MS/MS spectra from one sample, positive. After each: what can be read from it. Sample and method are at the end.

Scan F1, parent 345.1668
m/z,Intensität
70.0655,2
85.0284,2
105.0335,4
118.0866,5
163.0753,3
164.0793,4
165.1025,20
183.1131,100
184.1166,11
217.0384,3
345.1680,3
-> Neutral losses: C6H10O5 to 183.1131, C6H12O6 to 165.1025. Low-mass fragments fit 165.1025 C9H13N2O+. Tentative formulas, best first: C16H21N6O3+ (score 0.13, explains 80%). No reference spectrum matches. Retention time: 24 s.

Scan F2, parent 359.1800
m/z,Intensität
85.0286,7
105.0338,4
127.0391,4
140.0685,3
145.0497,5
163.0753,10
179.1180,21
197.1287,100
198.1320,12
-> Low-mass fragments fit 85.0286 C4H5O2+. Tentative formulas, best first: C16H27N2O7+ (score 0.15, explains 83%). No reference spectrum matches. Retention time: 35 s.

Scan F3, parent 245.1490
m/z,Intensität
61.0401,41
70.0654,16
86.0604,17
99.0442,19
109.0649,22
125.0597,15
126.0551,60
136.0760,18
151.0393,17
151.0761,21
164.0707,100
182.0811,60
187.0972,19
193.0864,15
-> Low-mass fragments fit 126.0551 C6H8NO2+, 109.0649 C7H9O+, 99.0442 C5H7O2+, 86.0604 C4H8NO+, 70.0654 C4H8N+. Often a marker: 70.0654 (proline immonium); isomers are possible. Tentative formulas, best first: C11H21N2O4+ (score 0.29, explains 84%). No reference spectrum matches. Retention time: 48 s.

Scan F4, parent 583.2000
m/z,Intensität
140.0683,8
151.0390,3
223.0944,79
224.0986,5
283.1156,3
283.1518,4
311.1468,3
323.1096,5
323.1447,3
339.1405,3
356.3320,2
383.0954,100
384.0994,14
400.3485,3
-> Ion C25H36NaO14+, likely [M+Na]+ of C25H36O14; structure open. Confidence 0.72. Retention time: 87 s.
Annotated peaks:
223.0944 C10H16NaO4+
323.1096 C14H20NaO7+
383.0954 C15H20NaO10+

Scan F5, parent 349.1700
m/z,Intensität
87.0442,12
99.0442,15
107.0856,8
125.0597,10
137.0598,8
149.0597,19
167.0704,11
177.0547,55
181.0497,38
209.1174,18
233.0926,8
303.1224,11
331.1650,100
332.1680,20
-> Low-mass fragments fit 125.0597 C7H9O2+, 107.0856 C8H11+, 99.0442 C5H7O2+, 87.0442 C4H7O2+. No confident formula. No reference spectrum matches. Retention time: 126 s.

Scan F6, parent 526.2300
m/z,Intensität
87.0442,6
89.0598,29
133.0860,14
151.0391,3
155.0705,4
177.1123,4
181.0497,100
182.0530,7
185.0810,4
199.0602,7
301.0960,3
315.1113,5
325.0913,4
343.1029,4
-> Low-mass fragments fit 133.0860 C6H13O3+, 89.0598 C4H9O2+, 87.0442 C4H7O2+. Often a marker: 89.0598 (polyethylene glycol unit); isomers are possible. Tentative formulas, best first: C25H36NO11+ (score 0.26, explains 92%). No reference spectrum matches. Retention time: 143 s.

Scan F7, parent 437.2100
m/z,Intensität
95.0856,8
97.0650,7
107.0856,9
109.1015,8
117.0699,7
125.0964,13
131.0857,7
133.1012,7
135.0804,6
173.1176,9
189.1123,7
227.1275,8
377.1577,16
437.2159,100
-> Low-mass fragments fit 173.1176 C9H17O3+, 135.0804 C9H11O+, 133.1012 C10H13+, 131.0857 C10H11+, 125.0964 C8H13O+, 117.0699 C9H9+, 109.1015 C8H13+, 107.0856 C8H11+, 97.0650 C6H9O+, 95.0856 C7H11+. No confident formula. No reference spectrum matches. Retention time: 179 s.

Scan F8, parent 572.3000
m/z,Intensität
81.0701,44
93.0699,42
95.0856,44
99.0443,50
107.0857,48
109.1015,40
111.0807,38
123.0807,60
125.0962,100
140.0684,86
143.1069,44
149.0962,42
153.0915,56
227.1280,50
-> Low-mass fragments fit 149.0962 C10H13O+, 143.1069 C8H15O2+, 125.0962 C8H13O+, 111.0807 C7H11O+, 109.1015 C8H13+, 107.0857 C8H11+, 99.0443 C5H7O2+, 95.0856 C7H11+, 93.0699 C7H9+, 81.0701 C6H9+. No confident formula. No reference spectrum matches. Retention time: 184 s.

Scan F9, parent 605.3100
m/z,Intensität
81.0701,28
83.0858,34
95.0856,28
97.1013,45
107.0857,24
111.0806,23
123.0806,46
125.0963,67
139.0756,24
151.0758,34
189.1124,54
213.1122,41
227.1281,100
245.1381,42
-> Tentative formulas, best first: C36H45O8+ (score 0.56, explains 100%). If right, neutral C36H44O8, [M+H]+. Assuming C36H45O8+: fragments: 245.1381 C12H21O5+, 227.1281 C12H19O4+, 213.1122 C11H17O4+, 189.1124 C9H17O4+, 151.0758 C9H11O2+, 139.0756 C8H11O2+, 125.0963 C8H13O+, 111.0806 C7H11O+, 107.0857 C8H11+, 97.1013 C7H13+, 95.0856 C7H11+, 83.0858 C6H11+, 81.0701 C6H9+. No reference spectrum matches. Retention time: 189 s.

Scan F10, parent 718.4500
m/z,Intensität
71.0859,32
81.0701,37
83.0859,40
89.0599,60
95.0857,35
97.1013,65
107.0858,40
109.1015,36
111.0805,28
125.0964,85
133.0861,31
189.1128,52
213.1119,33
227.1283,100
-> Low-mass fragments fit 133.0861 C6H13O3+, 125.0964 C8H13O+, 111.0805 C7H11O+, 109.1015 C8H13+, 107.0858 C8H11+, 97.1013 C7H13+, 95.0857 C7H11+, 89.0599 C4H9O2+, 83.0859 C6H11+, 81.0701 C6H9+, 71.0859 C5H11+. Often a marker: 133.0861 (polyethylene glycol unit), 89.0599 (polyethylene glycol unit); isomers are possible. Tentative formulas, best first: C33H69NO13P+ (score 0.15, explains 100%); C38H65NNaO10+ (score 0.08, explains 100%); C40H64NO10+ (score 0.08, explains 100%). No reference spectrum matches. Retention time: 246 s.

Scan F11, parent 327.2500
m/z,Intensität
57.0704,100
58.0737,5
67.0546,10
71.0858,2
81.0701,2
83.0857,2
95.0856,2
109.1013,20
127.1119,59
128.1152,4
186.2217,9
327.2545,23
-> Low-mass fragments fit 127.1119 C8H15O+, 109.1013 C8H13+, 67.0546 C5H7+, 57.0704 C4H9+. No confident formula. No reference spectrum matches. Retention time: 288 s.

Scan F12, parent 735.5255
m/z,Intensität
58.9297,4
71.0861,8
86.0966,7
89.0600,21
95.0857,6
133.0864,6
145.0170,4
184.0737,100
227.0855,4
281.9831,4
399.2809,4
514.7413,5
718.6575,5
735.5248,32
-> Low-mass fragments fit 133.0864 C6H13O3+, 95.0857 C7H11+, 89.0600 C4H9O2+, 86.0966 C5H12N+, 71.0861 C5H11+. Often a marker: 89.0600 (polyethylene glycol unit); isomers are possible. No confident formula. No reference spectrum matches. Retention time: 311 s.

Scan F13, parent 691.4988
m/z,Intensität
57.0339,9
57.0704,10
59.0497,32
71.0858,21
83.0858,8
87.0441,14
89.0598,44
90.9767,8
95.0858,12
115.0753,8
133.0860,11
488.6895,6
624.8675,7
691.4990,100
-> Ion formula probably C35H72NaO11+. This ion alone may not settle the call. Confidence 0.68. Retention time: 312 s.
Annotated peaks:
57.0339 C3H5O+
57.0704 C4H9+
59.0497 C3H7O+
71.0858 C5H11+
83.0858 C6H11+
87.0441 C4H7O2+
89.0598 C4H9O2+
95.0858 C7H11+
115.0753 C6H11O2+
133.0860 C6H13O3+
691.4990 C35H72NaO11+ (precursor)

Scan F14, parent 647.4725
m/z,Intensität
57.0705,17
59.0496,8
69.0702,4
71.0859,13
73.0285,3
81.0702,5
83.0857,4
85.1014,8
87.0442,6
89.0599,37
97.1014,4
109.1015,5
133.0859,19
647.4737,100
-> Ion C33H68NaO10+, likely [M+Na]+ of C33H68O10; structure open. Likely class: Organooxygen compounds. This ion alone may not settle the call. Confidence 0.88. Retention time: 313 s.
Annotated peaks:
57.0705 C4H9+
59.0496 C3H7O+
69.0702 C5H9+
71.0859 C5H11+
73.0285 C3H5O2+
81.0702 C6H9+
83.0857 C6H11+
85.1014 C6H13+
87.0442 C4H7O2+
89.0599 C4H9O2+
97.1014 C7H13+
109.1015 C8H13+
133.0859 C6H13O3+
647.4737 C33H68NaO10+ (precursor)

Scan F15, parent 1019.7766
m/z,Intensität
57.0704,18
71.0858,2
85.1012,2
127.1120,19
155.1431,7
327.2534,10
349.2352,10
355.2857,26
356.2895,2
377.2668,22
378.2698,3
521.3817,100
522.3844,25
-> Composition C58H108NaO12+; not identified further. Some main peaks are unassigned, so the spectrum may be mixed. Retention time: 363 s.

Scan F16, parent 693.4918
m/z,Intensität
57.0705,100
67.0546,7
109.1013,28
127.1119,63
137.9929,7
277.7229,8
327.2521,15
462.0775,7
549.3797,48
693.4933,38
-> [M+Na]+ of C38H70O9; best candidate, uncertain: CCCCCCCC(=O)OCC(COCC(COC(=O)CCCCCCC)OC(=O)CCCCCCC)OC(=O)CCCCCCC. Likely class: Glycerolipids. Confidence 0.65. Retention time: 386 s.
Structure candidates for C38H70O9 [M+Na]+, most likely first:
0.65 CCCCCCCC(=O)OCC(COCC(COC(=O)CCCCCCC)OC(=O)CCCCCCC)OC(=O)CCCCCCC
0.35 none of these
Annotated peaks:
57.0705 C4H9+
67.0546 C5H7+
109.1013 C8H13+
127.1119 C8H15O+
693.4933 C38H70NaO9+ (precursor)

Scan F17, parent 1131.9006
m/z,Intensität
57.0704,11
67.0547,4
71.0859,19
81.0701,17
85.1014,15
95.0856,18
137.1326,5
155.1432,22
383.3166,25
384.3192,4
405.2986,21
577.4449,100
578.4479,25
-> Composition C66H124NaO12+; not identified further. This ion alone may not settle the call. Confidence 0.97. Retention time: 408 s.
Annotated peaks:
57.0704 C4H9+
67.0547 C5H7+
71.0859 C5H11+
81.0701 C6H9+
85.1014 C6H13+
95.0856 C7H11+
137.1326 C10H17+
155.1432 C10H19O+
383.3166 C23H43O4+

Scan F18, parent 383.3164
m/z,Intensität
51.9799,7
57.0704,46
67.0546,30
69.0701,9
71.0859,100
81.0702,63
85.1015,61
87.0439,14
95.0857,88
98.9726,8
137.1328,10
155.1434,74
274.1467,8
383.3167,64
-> Ion formula probably C23H43O4+. Retention time: 408 s.
Annotated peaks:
57.0704 C4H9+
67.0546 C5H7+
69.0701 C5H9+
71.0859 C5H11+
81.0702 C6H9+
85.1015 C6H13+
87.0439 C4H7O2+
95.0857 C7H11+
137.1328 C10H17+
155.1434 C10H19O+
383.3167 C23H43O4+ (precursor)

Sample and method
Organism: Homo sapiens
Mass spectrometer: Q Exactive
Material: oral cavity swab
Extract: ethanol-water (9:1)
Time: day 6
Method: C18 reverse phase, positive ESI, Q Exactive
Tags: SEED, untargeted metabolomics, fecal
